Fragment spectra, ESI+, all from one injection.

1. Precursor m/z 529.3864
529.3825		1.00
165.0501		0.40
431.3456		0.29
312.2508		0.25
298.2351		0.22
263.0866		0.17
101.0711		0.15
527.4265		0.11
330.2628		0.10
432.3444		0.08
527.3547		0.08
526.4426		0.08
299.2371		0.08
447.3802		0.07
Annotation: Small ions: 101.0711 C4H9N2O+. tR 12.7 min.

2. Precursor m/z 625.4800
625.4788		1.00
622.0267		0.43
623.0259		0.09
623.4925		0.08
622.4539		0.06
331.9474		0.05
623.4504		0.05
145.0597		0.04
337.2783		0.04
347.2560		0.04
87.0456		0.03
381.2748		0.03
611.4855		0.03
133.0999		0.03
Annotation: Small ions: 145.0597 C5H9N2O3+, 133.0999 C10H13+. tR 12.7 min.

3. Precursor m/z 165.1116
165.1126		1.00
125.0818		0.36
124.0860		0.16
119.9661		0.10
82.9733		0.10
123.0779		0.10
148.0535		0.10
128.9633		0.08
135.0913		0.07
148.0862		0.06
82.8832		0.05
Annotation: Small ions: 148.0862 C8H10N3+, 135.0913 C8H11N2+, 124.0860 C6H10N3+. tR 14.6 min.

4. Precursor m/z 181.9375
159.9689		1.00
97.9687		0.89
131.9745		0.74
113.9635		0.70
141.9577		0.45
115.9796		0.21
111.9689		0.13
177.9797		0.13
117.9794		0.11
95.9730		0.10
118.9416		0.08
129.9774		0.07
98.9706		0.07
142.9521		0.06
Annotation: Reads as inorganic or metal-containing ion. (p = 0.65). tR 15.0 min.

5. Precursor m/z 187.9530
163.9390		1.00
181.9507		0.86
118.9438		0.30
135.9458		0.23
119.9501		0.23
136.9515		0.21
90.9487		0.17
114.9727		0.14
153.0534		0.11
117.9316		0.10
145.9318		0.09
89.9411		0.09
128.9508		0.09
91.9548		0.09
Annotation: Reads as inorganic or metal-containing ion. (p = 0.80). tR 15.0 min.

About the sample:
Organism or sample type: Mus musculus
MS platform: maXis
Preparation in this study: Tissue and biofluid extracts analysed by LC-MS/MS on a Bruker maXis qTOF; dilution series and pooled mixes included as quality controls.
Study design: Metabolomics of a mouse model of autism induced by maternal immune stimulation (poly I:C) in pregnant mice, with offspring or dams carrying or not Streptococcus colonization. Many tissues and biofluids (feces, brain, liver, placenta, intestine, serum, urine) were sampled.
Run details: material: feces; treatment: saline, Streptococcus
Project: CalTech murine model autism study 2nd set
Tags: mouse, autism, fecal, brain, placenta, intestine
